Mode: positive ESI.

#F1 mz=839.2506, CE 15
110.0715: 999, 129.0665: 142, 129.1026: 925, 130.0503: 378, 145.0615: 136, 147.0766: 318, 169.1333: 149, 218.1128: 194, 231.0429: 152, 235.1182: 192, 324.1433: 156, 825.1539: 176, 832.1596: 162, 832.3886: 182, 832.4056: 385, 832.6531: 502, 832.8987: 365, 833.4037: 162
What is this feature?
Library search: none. No formula scored well. By mass alone: 130.0503 C5H8NO3+. The spectrum may be mixed. Retention 13.9 min.

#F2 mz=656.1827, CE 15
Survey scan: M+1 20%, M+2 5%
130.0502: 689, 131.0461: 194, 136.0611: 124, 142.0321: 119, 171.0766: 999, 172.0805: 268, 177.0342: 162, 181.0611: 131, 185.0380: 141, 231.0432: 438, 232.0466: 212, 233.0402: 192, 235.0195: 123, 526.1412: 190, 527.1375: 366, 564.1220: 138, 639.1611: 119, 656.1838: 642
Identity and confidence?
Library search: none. No formula scored well. Mass differences fit NH3 to 639.1611. By mass alone: 130.0502 C5H8NO3+. Retention 12.4 min.

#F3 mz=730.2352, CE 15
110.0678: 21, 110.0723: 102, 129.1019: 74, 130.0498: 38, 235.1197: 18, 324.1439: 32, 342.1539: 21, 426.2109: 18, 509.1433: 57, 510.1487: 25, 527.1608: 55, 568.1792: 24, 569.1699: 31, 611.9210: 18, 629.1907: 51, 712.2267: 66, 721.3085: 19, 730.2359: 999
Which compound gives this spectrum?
C26H45NNaO21+; most likely C26H45NO21 as [M+Na]+. No structure assigned. Class: Organooxygen compounds. The spectrum may be mixed. Retention 13.7 min.
Assigned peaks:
- 130.0498 C5H8NO3+
- 712.2267 C26H43NNaO20+
- 730.2359 C26H45NNaO21+ precursor
Chance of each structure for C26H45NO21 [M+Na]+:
- 0.25 Man3GlcNAc, CC(=O)NC1C(O)OC(CO)C(OC2OC(COC3OC(CO)C(O)C(O)C3O)C(O)C(OC3OC(CO)C(O)C(O)C3O)C2O)C1O
- 0.05 CC(=O)NC1C(O)OC(CO)C(O)C1OC1OC(COC2OC(CO)C(O)C(O)C2O)C(O)C(OC2OC(CO)C(O)C(O)C2O)C1O
- 0.70 something else

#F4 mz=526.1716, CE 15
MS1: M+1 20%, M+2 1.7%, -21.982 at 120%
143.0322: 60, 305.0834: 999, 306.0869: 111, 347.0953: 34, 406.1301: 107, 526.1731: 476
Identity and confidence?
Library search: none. Ranked ion formulas (unconfirmed): C31H25N3NaO4+ 0.37. Retention 13.3 min.

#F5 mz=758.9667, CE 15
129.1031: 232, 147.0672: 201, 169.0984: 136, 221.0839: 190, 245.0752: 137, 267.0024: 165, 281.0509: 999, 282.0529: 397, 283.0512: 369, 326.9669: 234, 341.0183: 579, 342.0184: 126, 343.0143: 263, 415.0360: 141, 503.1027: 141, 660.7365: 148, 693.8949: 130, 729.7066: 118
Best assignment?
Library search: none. No formula scored well. By mass alone: 129.1031 C6H13N2O+. The spectrum may be mixed. Retention 13.3 min.

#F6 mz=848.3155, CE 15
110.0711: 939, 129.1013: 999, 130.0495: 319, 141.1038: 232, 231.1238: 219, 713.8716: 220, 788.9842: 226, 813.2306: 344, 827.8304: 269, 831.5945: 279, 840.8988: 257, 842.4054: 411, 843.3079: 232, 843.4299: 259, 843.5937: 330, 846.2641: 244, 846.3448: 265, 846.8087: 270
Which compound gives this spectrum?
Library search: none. No formula scored well. By mass alone: 130.0495 C5H8NO3+. The spectrum may be mixed. Retention 13.7 min.

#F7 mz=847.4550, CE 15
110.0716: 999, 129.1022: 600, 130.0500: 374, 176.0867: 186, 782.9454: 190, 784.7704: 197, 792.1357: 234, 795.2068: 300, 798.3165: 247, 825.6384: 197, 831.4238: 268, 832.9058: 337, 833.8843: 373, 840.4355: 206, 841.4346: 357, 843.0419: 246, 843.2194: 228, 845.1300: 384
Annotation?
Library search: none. No formula scored well. By mass alone: 130.0500 C5H8NO3+. The spectrum may be mixed. Retention 13.8 min.

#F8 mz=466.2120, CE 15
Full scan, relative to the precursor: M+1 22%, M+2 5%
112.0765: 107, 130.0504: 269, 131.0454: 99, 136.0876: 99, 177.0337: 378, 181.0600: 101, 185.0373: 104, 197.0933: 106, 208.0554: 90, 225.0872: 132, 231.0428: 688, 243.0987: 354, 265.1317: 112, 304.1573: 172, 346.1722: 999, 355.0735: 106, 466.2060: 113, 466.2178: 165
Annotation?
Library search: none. No formula scored well. By mass alone: 130.0504 C5H8NO3+, 112.0765 C6H10NO+. Retention 12.8 min.

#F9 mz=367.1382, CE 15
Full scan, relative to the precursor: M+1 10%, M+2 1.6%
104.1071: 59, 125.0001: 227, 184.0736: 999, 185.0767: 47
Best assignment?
[2M+H]+ of C5H14NO4P, probably Phosphocholine, C[N+](C)(C)CCOP(=O)([O-])O. This ion alone may not settle the call. Retention 13.0 min.
Assigned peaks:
- 104.1071 C5H14NO+ choline
- 125.0001 C2H6O4P+
- 184.0736 C5H15NO4P+ phosphocholine head group

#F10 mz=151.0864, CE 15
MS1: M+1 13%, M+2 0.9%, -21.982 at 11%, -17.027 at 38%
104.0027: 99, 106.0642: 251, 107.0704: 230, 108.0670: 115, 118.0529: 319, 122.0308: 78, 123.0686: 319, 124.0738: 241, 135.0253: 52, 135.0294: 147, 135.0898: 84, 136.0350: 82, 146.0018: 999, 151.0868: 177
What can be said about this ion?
The ion is C8H11N2O+. This scan alone may not settle the call. Some main peaks are unassigned, so the spectrum may be mixed. Retention 12.9 min.

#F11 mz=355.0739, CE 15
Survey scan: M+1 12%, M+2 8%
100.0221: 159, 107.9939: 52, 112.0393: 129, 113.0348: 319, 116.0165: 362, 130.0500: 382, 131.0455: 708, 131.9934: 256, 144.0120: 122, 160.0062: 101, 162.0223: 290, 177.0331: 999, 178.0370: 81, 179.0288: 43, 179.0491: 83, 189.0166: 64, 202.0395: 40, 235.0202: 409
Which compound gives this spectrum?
[M+H]+ of C10H18N4O6S2; a weak lead is Cys-Gly disulfide, NC(CSSCC(N)C(=O)NCC(=O)O)C(=O)NCC(=O)O or something close to it. Retention 12.5 min.
Assigned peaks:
- 100.0221 C4H6NS+
- 112.0393 C5H6NO2+
- 113.0348 C4H5N2O2+
- 116.0165 C4H6NOS+
- 130.0500 C5H8NO3+
- 131.0455 C4H7N2O3+
- 144.0120 C5H6NO2S+
- 160.0062 C5H6NO3S+
- 162.0223 C5H8NO3S+
- 177.0331 C5H9N2O3S+
- 179.0491 C5H11N2O3S+
- 202.0395 C4H12NO6S+
- 235.0202 C7H11N2O3S2+
Chance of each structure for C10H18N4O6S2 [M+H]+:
- 0.40 Cys-Gly disulfide, NC(CSSCC(N)C(=O)NCC(=O)O)C(=O)NCC(=O)O
- 0.60 something else

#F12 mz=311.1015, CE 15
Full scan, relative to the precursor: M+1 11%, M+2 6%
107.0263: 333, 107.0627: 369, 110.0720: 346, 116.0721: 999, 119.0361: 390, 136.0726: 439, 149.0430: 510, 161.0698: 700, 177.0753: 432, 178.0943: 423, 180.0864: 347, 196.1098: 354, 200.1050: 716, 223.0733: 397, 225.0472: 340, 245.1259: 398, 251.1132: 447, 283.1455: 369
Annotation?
C9H19N4O6S+; most likely C9H18N4O6S as [M+H]+. No structure assigned. Class: Carboxylic acids and derivatives. This scan alone may not settle the call. Retention 12.4 min.
Assigned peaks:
- 107.0263 C2H7N2OS+
- 110.0720 C5H8N3+
- 119.0361 C5H3N4+
- 136.0726 C3H10N3O3+
- 177.0753 C7H13O5+
- 180.0864 C6H14NO5+
- 245.1259 C9H17N4O4+

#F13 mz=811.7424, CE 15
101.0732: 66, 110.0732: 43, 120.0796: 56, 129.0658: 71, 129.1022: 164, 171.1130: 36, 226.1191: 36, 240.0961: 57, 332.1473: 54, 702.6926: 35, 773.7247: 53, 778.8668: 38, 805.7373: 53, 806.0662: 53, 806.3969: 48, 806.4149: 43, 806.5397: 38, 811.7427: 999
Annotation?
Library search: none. No formula scored well. By mass alone: 129.0658 C5H9N2O2+. The spectrum may be mixed. Retention 13.2 min.

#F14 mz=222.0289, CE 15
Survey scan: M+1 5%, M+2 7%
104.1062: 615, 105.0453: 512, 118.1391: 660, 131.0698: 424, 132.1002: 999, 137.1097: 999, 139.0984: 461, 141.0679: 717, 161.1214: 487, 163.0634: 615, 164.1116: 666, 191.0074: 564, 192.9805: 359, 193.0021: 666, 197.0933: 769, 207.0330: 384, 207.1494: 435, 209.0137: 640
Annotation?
Tentative composition C5H14KNO4P+. This ion alone may not settle the call. Some main peaks are unassigned, so the spectrum may be mixed. Retention 13.0 min.

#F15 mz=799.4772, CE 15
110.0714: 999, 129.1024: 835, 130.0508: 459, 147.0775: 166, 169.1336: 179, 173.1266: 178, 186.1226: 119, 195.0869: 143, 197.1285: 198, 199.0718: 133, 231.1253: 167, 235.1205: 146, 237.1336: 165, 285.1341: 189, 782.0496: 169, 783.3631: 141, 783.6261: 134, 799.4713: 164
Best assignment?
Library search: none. No formula scored well. By mass alone: 130.0508 C5H8NO3+. The spectrum may be mixed. Retention 13.9 min.

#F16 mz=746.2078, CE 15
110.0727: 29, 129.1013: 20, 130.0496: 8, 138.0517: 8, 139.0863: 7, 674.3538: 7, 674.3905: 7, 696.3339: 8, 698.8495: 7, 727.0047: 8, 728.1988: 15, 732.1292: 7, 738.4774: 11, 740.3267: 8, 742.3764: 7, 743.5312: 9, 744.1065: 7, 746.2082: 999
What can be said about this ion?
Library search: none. No formula scored well. Mass differences fit H2O to 728.1988. By mass alone: 130.0496 C5H8NO3+. The spectrum may be mixed. Retention 13.7 min.

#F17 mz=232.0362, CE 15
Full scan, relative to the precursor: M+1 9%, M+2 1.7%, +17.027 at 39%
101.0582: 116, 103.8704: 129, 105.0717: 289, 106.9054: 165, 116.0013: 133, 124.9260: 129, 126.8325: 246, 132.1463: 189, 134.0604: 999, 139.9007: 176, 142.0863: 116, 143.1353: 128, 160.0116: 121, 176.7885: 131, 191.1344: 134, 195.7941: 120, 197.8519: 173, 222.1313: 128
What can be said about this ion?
Tentative composition C8H11NO5P+. Some main peaks are unassigned, so the spectrum may be mixed. Retention 12.9 min.

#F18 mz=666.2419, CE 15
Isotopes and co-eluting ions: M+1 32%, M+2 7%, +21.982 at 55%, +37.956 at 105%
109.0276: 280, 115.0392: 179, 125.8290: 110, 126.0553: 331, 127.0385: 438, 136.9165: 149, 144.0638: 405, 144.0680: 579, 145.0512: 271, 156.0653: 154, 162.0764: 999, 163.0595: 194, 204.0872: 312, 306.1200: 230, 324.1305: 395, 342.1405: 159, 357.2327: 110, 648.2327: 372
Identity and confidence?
Tentative composition C24H44NO20+. Retention 13.7 min.
Assigned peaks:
- 109.0276 C6H5O2+
- 115.0392 C5H7O3+
- 126.0553 C6H8NO2+
- 127.0385 C6H7O3+
- 145.0512 C9H7NO+•
- 156.0653 C7H10NO3+
- 162.0764 C6H12NO4+
- 163.0595 C6H11O5+
- 204.0872 C8H14NO5+
- 306.1200 C12H20NO8+
- 324.1305 C12H22NO9+
- 342.1405 C12H24NO10+
- 357.2327 C22H31NO3+•
- 648.2327 C24H42NO19+

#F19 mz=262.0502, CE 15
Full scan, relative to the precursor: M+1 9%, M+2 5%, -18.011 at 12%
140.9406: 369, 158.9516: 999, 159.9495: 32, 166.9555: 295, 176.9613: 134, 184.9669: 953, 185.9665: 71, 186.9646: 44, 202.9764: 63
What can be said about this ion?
Likely inorganic or metal-containing ion. Retention 13.0 min.

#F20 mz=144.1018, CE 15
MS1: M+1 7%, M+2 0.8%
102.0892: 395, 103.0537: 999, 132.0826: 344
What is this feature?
Tentative composition C7H14NO2+. Some main peaks are unassigned, so the spectrum may be mixed. Retention 13.5 min.

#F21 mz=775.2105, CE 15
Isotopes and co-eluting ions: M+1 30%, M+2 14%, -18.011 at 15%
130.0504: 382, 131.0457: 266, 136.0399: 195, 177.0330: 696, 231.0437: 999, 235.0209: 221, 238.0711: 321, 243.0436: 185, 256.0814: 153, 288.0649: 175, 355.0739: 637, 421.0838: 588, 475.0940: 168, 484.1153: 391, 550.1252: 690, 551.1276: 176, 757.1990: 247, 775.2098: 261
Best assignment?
Tentative composition C26H43N6O17S2+. Retention 12.5 min.
Assigned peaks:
- 130.0504 C5H8NO3+
- 131.0457 C4H7N2O3+
- 136.0399 C7H6NO2+
- 757.1990 C26H41N6O16S2+
- 775.2098 C26H43N6O17S2+ precursor
Chance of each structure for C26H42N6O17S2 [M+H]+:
- 0.17 NC(CCC(=O)NC(CSSCC(NC(=O)CCC(NCC(=O)C(O)C(O)C(O)CO)C(=O)O)C(=O)NCC(=O)O)C(=O)NCC(=O)O)C(=O)O (in silico)
- 0.83 something else

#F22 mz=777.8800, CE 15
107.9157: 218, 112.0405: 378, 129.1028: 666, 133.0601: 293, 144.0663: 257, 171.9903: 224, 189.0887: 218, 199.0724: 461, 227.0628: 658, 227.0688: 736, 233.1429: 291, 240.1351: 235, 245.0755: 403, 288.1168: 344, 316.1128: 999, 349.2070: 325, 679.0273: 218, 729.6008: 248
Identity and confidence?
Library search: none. No formula scored well. By mass alone: 144.0663 C6H10NO3+, 112.0405 C5H6NO2+. The spectrum may be mixed. Retention 13.2 min.

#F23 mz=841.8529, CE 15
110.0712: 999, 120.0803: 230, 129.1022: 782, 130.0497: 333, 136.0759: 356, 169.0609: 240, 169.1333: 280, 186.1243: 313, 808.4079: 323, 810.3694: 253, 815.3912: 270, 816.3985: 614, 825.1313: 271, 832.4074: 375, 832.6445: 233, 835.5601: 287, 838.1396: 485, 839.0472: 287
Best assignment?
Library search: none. No formula scored well. By mass alone: 130.0497 C5H8NO3+, 120.0803 C8H10N+. The spectrum may be mixed. Retention 13.8 min.

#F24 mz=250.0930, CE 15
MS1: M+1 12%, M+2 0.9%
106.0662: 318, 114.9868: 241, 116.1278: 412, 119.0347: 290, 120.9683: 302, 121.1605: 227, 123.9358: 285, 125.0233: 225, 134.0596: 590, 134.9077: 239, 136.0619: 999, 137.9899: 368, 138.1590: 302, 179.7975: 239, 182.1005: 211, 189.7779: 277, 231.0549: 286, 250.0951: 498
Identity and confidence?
The ion is C10H12N5O3+. May be an in-source fragment. Some main peaks are unassigned, so the spectrum may be mixed. Retention 13.1 min.

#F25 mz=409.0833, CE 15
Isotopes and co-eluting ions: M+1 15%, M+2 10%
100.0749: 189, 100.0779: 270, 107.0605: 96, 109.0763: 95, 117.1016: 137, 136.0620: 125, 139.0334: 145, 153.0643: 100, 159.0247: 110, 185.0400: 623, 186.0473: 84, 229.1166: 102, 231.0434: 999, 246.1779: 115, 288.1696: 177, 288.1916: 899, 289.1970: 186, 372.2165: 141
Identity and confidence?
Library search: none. No formula scored well. By mass alone: 117.1016 C5H13N2O+, 109.0763 C6H9N2+, 107.0605 C6H7N2+. Retention 12.6 min.

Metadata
Instrument: Waters SYNAPT G2-S
